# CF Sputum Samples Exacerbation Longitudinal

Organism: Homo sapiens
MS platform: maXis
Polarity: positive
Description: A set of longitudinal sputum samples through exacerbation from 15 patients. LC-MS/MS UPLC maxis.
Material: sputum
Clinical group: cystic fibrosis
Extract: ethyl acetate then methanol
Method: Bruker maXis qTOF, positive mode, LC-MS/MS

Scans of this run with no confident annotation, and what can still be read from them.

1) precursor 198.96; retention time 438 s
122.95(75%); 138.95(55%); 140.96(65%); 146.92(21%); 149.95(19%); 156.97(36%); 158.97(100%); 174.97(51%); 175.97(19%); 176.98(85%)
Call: Likely inorganic or metal-containing ion. Confidence 0.80.

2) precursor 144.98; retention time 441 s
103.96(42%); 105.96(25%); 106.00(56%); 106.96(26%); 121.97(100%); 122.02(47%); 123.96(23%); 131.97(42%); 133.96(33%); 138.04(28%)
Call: Likely inorganic or metal-containing ion. Confidence 0.65.

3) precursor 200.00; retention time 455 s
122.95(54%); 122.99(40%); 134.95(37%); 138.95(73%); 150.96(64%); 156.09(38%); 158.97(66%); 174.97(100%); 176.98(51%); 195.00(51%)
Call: Likely inorganic or metal-containing ion. Confidence 0.65.

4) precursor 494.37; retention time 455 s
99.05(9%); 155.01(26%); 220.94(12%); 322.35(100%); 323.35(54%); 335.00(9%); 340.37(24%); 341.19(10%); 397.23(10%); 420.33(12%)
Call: Composition C25H53NO6P+; not identified further. A better scan would help confirm this.

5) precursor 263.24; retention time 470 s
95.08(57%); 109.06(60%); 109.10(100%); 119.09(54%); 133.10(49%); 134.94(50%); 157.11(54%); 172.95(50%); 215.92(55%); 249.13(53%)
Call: Best ion formula, uncertain: C18H31O+. This ion alone may not settle the call.

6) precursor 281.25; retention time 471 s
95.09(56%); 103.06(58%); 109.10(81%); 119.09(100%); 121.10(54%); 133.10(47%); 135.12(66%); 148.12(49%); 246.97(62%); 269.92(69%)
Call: Best ion formula, uncertain: C18H33O2+. A better scan would help confirm this.

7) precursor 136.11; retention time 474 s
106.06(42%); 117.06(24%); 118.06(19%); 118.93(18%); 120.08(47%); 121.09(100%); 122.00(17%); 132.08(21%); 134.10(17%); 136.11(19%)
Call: Best ion formula, uncertain: C9H14N+. A better scan would help confirm this.

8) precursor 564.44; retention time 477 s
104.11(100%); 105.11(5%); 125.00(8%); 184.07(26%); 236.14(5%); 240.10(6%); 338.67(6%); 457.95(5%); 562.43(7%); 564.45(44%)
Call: Tentatively the lipid LPC O-22:1 (C30H62NO6P, [M+H]+). Confidence 0.62.

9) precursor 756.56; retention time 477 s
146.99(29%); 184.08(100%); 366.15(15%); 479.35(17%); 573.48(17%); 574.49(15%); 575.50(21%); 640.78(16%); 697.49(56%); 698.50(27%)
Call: Best ion formula, uncertain: C42H79NO8P+.

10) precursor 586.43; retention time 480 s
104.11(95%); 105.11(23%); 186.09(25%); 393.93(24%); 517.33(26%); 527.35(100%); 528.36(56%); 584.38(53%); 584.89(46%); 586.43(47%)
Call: Best ion formula, uncertain: C30H62NNaO6P+. This ion alone may not settle the call.

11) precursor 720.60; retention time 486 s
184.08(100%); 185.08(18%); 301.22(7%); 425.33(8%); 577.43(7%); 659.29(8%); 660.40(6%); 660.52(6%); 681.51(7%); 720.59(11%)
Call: Tentatively the lipid PC O-32:0 (C40H82NO7P, [M+H]+). A better scan would help confirm this. Confidence 0.67.

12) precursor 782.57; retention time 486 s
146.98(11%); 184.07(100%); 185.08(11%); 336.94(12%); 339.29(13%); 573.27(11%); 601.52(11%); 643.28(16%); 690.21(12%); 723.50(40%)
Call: Tentatively the lipid PC 36:4 (C44H80NO8P, [M+H]+).

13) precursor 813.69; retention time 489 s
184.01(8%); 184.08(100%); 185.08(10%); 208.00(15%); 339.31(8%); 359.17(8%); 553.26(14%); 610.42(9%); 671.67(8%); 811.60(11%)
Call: Tentatively the lipid SM 42:2;O2 (C47H93N2O6P, [M+H]+). A better scan would help confirm this. Confidence 0.68.

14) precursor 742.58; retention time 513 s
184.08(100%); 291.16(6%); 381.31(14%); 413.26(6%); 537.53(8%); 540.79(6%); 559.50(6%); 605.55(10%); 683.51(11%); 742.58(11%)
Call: Ion C42H81NO7P+, likely [M+H]+ of C42H80NO7P; structure open. Likely class: Glycerophospholipids. Confidence 0.75.

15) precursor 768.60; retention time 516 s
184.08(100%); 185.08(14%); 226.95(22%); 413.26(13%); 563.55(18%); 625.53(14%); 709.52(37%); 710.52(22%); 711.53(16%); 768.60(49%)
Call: Best ion formula, uncertain: C44H83NO7P+. A better scan would help confirm this. Confidence 0.68.

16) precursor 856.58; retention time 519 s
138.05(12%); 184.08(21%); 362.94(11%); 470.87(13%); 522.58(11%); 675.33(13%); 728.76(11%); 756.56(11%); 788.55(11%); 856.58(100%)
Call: Best ion formula, uncertain: C44H83NNaO13+. This ion alone may not settle the call.

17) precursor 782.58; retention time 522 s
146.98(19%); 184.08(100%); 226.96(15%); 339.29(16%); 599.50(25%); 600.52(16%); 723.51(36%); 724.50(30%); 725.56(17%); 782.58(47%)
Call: Best ion formula, uncertain: C44H81NO8P+.

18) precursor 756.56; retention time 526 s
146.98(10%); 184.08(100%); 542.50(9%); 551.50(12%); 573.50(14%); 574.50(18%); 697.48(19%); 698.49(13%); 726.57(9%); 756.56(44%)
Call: Tentatively the lipid PC 34:3 (C42H78NO8P, [M+H]+). A better scan would help confirm this. Confidence 0.65.

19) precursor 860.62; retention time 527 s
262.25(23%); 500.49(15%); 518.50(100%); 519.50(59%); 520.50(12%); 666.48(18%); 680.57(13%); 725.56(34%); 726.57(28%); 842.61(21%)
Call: Ion C46H86NO13+, likely [M+H]+ of C46H85NO13; structure open. A better scan would help confirm this. Confidence 0.81.

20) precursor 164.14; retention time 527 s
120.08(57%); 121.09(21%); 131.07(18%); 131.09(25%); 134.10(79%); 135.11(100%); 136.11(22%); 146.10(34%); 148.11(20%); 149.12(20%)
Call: Best ion formula, uncertain: C11H18N+.

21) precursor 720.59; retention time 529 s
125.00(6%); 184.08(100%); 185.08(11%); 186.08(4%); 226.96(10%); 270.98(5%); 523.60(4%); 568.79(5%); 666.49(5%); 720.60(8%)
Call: Ion C40H83NO7P+, likely [M+H]+ of C40H82NO7P; structure open. Likely class: Glycerophospholipids. Confidence 0.83.

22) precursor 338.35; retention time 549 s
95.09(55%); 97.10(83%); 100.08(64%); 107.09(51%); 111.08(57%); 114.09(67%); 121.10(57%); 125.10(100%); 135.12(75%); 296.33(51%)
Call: Likely the lipid FA 22:1 amide (C22H43NO, [M+H]+). Confidence 0.87.

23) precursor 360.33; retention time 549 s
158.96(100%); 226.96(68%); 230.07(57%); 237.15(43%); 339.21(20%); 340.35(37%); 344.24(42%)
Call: Composition C22H43NNaO+; not identified further. This ion alone may not settle the call.

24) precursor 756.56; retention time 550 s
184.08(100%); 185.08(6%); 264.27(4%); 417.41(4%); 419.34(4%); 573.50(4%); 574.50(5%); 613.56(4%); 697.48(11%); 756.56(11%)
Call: Tentatively the lipid PC 34:3 (C42H78NO8P, [M+H]+). A better scan would help confirm this. Confidence 0.60.

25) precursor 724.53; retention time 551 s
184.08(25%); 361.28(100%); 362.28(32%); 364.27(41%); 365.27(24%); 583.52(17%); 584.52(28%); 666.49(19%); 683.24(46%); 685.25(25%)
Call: Best ion formula, uncertain: C41H75NO7P+.

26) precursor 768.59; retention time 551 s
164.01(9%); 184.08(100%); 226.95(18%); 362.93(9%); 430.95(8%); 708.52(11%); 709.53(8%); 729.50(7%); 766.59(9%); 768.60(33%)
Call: Likely the lipid PC O-36:4 (C44H82NO7P, [M+H]+). Confidence 0.75.

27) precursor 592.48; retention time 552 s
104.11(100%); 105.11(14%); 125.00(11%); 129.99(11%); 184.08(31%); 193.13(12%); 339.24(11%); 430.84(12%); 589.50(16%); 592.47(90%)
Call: Tentatively the lipid LPC O-24:1 (C32H66NO6P, [M+H]+). Confidence 0.60.

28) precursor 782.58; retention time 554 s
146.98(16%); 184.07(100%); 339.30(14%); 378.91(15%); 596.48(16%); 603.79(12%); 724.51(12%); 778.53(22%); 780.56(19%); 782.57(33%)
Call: Tentatively the lipid PC 36:4 (C44H80NO8P, [M+H]+).

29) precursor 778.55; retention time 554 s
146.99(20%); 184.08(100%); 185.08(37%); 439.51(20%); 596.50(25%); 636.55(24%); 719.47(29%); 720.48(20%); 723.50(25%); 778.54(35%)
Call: Best ion formula, uncertain: C44H77NO8P+. A better scan would help confirm this.

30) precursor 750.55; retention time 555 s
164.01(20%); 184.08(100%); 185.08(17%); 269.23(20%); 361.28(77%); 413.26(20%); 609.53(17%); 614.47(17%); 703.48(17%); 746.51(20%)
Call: Best ion formula, uncertain: C43H77NO7P+. A better scan would help confirm this.

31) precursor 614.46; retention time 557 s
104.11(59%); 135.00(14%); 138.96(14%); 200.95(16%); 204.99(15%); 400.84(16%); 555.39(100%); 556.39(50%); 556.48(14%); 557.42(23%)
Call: Best ion formula, uncertain: C32H66NNaO6P+. This ion alone may not settle the call.

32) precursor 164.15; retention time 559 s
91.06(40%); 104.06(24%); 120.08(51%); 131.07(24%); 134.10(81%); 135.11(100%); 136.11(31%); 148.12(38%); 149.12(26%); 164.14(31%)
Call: Composition C11H18N+; not identified further. A better scan would help confirm this.

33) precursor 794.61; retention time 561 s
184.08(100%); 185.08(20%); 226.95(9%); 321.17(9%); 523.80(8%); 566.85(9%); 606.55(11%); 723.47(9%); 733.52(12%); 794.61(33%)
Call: Ion C46H85NO7P+, likely [M+H]+ of C46H84NO7P; structure open. Likely class: Glycerophospholipids. Confidence 0.75.

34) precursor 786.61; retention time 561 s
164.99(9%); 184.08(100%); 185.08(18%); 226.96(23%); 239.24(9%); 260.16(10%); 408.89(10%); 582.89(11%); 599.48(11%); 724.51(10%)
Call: Best ion formula, uncertain: C44H85NO8P+. Confidence 0.65.
